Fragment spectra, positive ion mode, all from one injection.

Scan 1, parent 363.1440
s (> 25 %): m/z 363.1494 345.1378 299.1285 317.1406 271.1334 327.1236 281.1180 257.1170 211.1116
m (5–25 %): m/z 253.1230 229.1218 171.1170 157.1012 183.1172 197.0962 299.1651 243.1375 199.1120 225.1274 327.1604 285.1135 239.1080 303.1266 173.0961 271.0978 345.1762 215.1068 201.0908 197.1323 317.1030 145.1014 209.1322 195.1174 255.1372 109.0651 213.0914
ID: Losses from the precursor: 2 H2O to 327.1236, C2H6O to 317.1030, CH2O2 + H2O to 299.1285, C6H10O5 to 201.0908. Small ions: 171.1170 C13H15+, 157.1012 C12H13+, 145.1014 C11H13+, 109.0651 C7H9O+. It comes off at 258 s.

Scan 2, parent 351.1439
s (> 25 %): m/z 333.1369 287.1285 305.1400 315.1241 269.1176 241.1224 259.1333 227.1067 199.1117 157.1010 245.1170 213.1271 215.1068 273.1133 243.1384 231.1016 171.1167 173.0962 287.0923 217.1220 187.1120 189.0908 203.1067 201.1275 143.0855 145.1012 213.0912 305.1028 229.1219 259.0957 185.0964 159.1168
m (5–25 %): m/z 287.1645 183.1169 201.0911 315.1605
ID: Losses from the precursor: C2H6O to 305.1028, CH2O2 + H2O to 287.1285, C6H10O5 to 189.0908. Small ions: 171.1167 C13H15+, 159.1168 C12H15+, 157.1010 C12H13+, 145.1012 C11H13+, 143.0855 C11H11+. It comes off at 256 s.

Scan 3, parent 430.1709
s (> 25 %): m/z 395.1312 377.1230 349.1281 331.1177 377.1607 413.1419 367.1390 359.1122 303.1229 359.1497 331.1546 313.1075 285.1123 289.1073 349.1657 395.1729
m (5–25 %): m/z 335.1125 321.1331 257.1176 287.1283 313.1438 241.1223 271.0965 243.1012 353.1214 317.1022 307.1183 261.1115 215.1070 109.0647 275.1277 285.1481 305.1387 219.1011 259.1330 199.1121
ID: Ion C19H28NO10+, likely [M+NH4]+ of C19H24O10; structure open. Estimated probability 0.98. It comes off at 254 s.
Assigned peaks: m/z 377.1230 C19H21O8+ | m/z 367.1390 C18H23O8+ | m/z 359.1122 C19H19O7+ | m/z 349.1281 C18H21O7+ | m/z 335.1125 C17H19O7+ | m/z 331.1177 C18H19O6+ | m/z 321.1331 C17H21O6+ | m/z 317.1022 C17H17O6+ | m/z 313.1075 C18H17O5+ | m/z 307.1183 C16H19O6+ | m/z 305.1387 C17H21O5+ | m/z 303.1229 C17H19O5+ | m/z 289.1073 C16H17O5+ | m/z 287.1283 C17H19O4+ | m/z 285.1481 C18H21O3+ | m/z 285.1123 C17H17O4+ | m/z 275.1277 C16H19O4+ | m/z 271.0965 C16H15O4+ | m/z 261.1115 C15H17O4+ | m/z 259.1330 C16H19O3+ | m/z 257.1176 C16H17O3+ | m/z 241.1223 C16H17O2+ | m/z 219.1011 C13H15O3+ | m/z 215.1070 C14H15O2+ | m/z 199.1121 C14H15O+ | m/z 109.0647 C7H9O+

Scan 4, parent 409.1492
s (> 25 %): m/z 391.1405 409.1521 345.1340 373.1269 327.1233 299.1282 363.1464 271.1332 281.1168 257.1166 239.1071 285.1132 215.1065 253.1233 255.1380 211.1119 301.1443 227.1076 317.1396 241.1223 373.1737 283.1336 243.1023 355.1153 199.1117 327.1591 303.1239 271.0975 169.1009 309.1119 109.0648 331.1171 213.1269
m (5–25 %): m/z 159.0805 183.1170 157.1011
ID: Losses from the precursor: HCl to 373.1737, CH2O2 + H2O to 345.1340. Small ions: 169.1009 C13H13+, 157.1011 C12H13+, 109.0648 C7H9O+. It comes off at 253 s.

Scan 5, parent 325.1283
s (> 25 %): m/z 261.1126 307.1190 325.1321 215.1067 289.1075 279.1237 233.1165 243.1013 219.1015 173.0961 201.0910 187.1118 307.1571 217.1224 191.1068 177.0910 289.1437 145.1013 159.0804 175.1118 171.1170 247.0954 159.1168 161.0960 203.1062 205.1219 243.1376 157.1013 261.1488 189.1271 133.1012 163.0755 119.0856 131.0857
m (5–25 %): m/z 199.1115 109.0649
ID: Losses from the precursor: 2 H2O to 289.1075, CH2O2 to 279.1237, CH2O2 + H2O to 261.1126, C6H10O5 to 163.0755. Small ions: 159.1168 C12H15+, 157.1013 C12H13+, 145.1013 C11H13+, 133.1012 C10H13+, 131.0857 C10H11+, 119.0856 C9H11+, 109.0649 C7H9O+. It comes off at 257 s.

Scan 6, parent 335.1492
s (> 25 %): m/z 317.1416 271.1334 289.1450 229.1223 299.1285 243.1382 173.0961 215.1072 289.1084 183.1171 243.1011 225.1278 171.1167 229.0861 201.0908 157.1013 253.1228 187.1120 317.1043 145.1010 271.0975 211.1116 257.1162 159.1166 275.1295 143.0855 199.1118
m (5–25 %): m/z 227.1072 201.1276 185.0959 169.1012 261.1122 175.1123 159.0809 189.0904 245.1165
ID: Losses from the precursor: 2 H2O to 299.1285, CH2O2 to 289.1450, CH2O2 + H2O to 271.1334, C6H10O5 to 173.0961. Small ions: 171.1167 C13H15+, 169.1012 C13H13+, 159.1166 C12H15+, 157.1013 C12H13+, 145.1010 C11H13+, 143.0855 C11H11+. It comes off at 263 s.

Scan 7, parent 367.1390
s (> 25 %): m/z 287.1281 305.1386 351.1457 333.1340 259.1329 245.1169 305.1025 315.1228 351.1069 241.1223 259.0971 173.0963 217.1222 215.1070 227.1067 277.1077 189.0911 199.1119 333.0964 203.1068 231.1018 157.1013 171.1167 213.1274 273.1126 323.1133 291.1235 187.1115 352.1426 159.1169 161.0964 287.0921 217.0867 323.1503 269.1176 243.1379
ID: Ion C18H23O8+, likely [M+H]+ of C18H22O8; structure open. A better scan would help confirm this. Estimated probability 0.83. It comes off at 259 s.
Assigned peaks: m/z 351.1069 C17H19O8+ | m/z 333.0964 C17H17O7+ | m/z 323.1133 C16H19O7+ | m/z 305.1386 C17H21O5+ | m/z 305.1025 C16H17O6+ | m/z 291.1235 C16H19O5+ | m/z 287.1281 C17H19O4+ | m/z 287.0921 C16H15O5+ | m/z 277.1077 C15H17O5+ | m/z 273.1126 C16H17O4+ | m/z 269.1176 C17H17O3+ | m/z 259.1329 C16H19O3+ | m/z 259.0971 C15H15O4+ | m/z 245.1169 C15H17O3+ | m/z 243.1379 C16H19O2+ | m/z 241.1223 C16H17O2+ | m/z 231.1018 C14H15O3+ | m/z 227.1067 C15H15O2+ | m/z 217.1222 C14H17O2+ | m/z 217.0867 C13H13O3+ | m/z 215.1070 C14H15O2+ | m/z 213.1274 C15H17O+ | m/z 203.1068 C13H15O2+ | m/z 199.1119 C14H15O+ | m/z 189.0911 C12H13O2+ | m/z 187.1115 C13H15O+ | m/z 173.0963 C12H13O+ | m/z 171.1167 C13H15+ | m/z 161.0964 C11H13O+ | m/z 159.1169 C12H15+ | m/z 157.1013 C12H13+

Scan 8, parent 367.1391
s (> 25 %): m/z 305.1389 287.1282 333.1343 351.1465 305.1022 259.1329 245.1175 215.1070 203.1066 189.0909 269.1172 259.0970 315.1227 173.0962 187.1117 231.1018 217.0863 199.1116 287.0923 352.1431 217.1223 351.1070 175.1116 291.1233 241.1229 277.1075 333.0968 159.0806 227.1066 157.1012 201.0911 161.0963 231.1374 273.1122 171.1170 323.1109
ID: Ion C18H23O8+, likely [M+H]+ of C18H22O8; structure open. A better scan would help confirm this. Estimated probability 0.84. It comes off at 252 s.
Assigned peaks: m/z 351.1070 C17H19O8+ | m/z 333.0968 C17H17O7+ | m/z 305.1389 C17H21O5+ | m/z 305.1022 C16H17O6+ | m/z 291.1233 C16H19O5+ | m/z 287.1282 C17H19O4+ | m/z 287.0923 C16H15O5+ | m/z 277.1075 C15H17O5+ | m/z 273.1122 C16H17O4+ | m/z 269.1172 C17H17O3+ | m/z 259.1329 C16H19O3+ | m/z 259.0970 C15H15O4+ | m/z 245.1175 C15H17O3+ | m/z 241.1229 C16H17O2+ | m/z 231.1374 C15H19O2+ | m/z 231.1018 C14H15O3+ | m/z 227.1066 C15H15O2+ | m/z 217.1223 C14H17O2+ | m/z 217.0863 C13H13O3+ | m/z 215.1070 C14H15O2+ | m/z 203.1066 C13H15O2+ | m/z 201.0911 C13H13O2+ | m/z 199.1116 C14H15O+ | m/z 189.0909 C12H13O2+ | m/z 187.1117 C13H15O+ | m/z 175.1116 C12H15O+ | m/z 173.0962 C12H13O+ | m/z 171.1170 C13H15+ | m/z 161.0963 C11H13O+ | m/z 159.0806 C11H11O+ | m/z 157.1012 C12H13+

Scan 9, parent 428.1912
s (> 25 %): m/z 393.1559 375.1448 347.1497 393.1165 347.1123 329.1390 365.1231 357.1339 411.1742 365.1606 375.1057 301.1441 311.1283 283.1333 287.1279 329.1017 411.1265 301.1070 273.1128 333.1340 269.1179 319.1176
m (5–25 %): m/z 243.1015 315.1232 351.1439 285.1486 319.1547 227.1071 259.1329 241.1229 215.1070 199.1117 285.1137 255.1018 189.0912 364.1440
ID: Ion C20H30NO9+, likely [M+NH4]+ of C20H26O9; structure open. Estimated probability 0.97. It comes off at 267 s.
Assigned peaks: m/z 375.1448 C20H23O7+ | m/z 365.1606 C19H25O7+ | m/z 365.1231 C18H21O8+ | m/z 357.1339 C20H21O6+ | m/z 351.1439 C18H23O7+ | m/z 347.1497 C19H23O6+ | m/z 347.1123 C18H19O7+ | m/z 333.1340 C18H21O6+ | m/z 329.1390 C19H21O5+ | m/z 329.1017 C18H17O6+ | m/z 319.1547 C18H23O5+ | m/z 319.1176 C17H19O6+ | m/z 315.1232 C18H19O5+ | m/z 311.1283 C19H19O4+ | m/z 301.1441 C18H21O4+ | m/z 301.1070 C17H17O5+ | m/z 287.1279 C17H19O4+ | m/z 285.1486 C18H21O3+ | m/z 283.1333 C18H19O3+ | m/z 269.1179 C17H17O3+ | m/z 259.1329 C16H19O3+ | m/z 227.1071 C15H15O2+ | m/z 215.1070 C14H15O2+ | m/z 199.1117 C14H15O+ | m/z 189.0912 C12H13O2+

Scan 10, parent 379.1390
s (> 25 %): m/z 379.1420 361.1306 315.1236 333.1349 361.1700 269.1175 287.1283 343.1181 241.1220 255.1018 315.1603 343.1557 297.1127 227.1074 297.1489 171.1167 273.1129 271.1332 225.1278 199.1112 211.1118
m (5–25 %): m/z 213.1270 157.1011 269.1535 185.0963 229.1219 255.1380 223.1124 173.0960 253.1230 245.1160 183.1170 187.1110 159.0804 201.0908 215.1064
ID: Losses from the precursor: 2 H2O to 343.1181, CH2O2 + H2O to 315.1236. Small ions: 171.1167 C13H15+, 157.1011 C12H13+. It comes off at 256 s.

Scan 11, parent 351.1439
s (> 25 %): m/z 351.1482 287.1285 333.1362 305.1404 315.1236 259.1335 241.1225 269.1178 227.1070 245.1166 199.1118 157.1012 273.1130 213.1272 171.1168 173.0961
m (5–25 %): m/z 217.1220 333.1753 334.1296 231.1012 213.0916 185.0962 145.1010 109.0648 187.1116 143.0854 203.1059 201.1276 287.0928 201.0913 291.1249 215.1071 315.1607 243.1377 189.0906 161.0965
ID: Losses from the precursor: 2 H2O to 315.1236, CH2O2 + H2O to 287.1285, C6H10O5 to 189.0906. Small ions: 171.1168 C13H15+, 157.1012 C12H13+, 145.1010 C11H13+, 143.0854 C11H11+, 109.0648 C7H9O+. It comes off at 262 s.

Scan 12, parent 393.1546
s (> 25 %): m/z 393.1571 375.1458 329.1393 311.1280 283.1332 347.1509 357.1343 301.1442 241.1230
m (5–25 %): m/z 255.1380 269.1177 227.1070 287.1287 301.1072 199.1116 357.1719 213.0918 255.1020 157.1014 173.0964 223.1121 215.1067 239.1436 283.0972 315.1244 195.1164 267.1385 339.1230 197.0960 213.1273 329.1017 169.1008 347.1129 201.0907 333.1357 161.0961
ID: Losses from the precursor: 2 H2O to 357.1343, 3 H2O to 339.1230, CH2O2 + H2O to 329.1393, C6H12O6 to 213.0918. Small ions: 169.1008 C13H13+, 157.1014 C12H13+. It comes off at 266 s.

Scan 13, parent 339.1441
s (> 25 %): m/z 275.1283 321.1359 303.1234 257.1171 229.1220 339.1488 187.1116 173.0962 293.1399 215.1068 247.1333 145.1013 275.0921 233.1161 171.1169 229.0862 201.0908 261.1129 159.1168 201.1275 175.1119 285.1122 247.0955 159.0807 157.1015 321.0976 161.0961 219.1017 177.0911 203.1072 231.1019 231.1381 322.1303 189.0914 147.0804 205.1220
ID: Losses from the precursor: 2 H2O to 303.1234, 3 H2O to 285.1122, CH2O2 + H2O to 275.1283, C6H12O6 to 159.0807. Small ions: 171.1169 C13H15+, 159.1168 C12H15+, 157.1015 C12H13+, 145.1013 C11H13+. It comes off at 259 s.

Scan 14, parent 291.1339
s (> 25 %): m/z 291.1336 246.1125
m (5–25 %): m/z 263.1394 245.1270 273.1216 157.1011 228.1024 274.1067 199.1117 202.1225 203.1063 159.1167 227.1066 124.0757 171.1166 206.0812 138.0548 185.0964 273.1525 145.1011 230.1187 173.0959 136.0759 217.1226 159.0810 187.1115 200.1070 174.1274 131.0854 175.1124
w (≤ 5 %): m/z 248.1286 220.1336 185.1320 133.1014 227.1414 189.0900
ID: The ion is C15H19N2O4+. A better scan would help confirm this. Estimated probability 0.97. It comes off at 253 s.
Assigned peaks: m/z 291.1336 C15H19N2O4+ precursor | m/z 274.1067 C15H16NO4+ | m/z 263.1394 C14H19N2O3+ | m/z 248.1286 C14H18NO3+ | m/z 246.1125 C14H16NO3+ | m/z 228.1024 C14H14NO2+ | m/z 220.1336 C13H18NO2+ | m/z 217.1226 C14H17O2+ | m/z 206.0812 C11H12NO3+ | m/z 203.1063 C13H15O2+ | m/z 202.1225 C13H16NO+ | m/z 200.1070 C13H14NO+ | m/z 199.1117 C14H15O+ | m/z 187.1115 C13H15O+ | m/z 185.1320 C14H17+ | m/z 185.0964 C13H13O+ | m/z 175.1124 C12H15O+ | m/z 174.1274 C12H16N+ | m/z 173.0959 C12H13O+ | m/z 171.1166 C13H15+ | m/z 159.1167 C12H15+ | m/z 159.0810 C11H11O+ | m/z 157.1011 C12H13+ | m/z 145.1011 C11H13+ | m/z 138.0548 C7H8NO2+ | m/z 136.0759 C8H10NO+ | m/z 133.1014 C10H13+ | m/z 131.0854 C10H11+ | m/z 124.0757 C7H10NO+

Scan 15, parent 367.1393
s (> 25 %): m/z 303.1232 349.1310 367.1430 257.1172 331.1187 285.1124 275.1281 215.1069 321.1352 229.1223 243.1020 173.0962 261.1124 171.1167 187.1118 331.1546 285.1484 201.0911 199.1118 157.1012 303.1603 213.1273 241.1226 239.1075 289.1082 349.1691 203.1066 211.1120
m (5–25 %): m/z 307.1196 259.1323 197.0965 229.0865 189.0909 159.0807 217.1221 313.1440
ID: Losses from the precursor: 2 H2O to 331.1187, CH2O2 + H2O to 303.1232. Small ions: 171.1167 C13H15+, 157.1012 C12H13+. It comes off at 252 s.

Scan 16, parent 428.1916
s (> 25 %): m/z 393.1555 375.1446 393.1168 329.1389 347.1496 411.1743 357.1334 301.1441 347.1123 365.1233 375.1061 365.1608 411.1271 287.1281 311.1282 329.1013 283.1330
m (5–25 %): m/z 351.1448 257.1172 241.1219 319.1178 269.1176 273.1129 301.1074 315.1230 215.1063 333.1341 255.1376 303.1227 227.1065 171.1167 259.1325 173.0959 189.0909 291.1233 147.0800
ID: Losses from the precursor: H2O + NH3 to 393.1555. Small ions: 171.1167 C13H15+, 147.0800 C10H11O+. It comes off at 260 s.

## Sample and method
Source given for the study: environmental samples
Mass spectrometer: Q Exactive
Sample: material: dissolved organic matter from seawater (PPL extract); setting: AMZ; latitude and longitude as deposited: 18.50 N, 108.50 W; method: C18 reverse phase, Q Exactive, positive ESI; extract: solid phase extraction (PPL), methanol
Study: Lab ETNP 2017 and 2018
Accession: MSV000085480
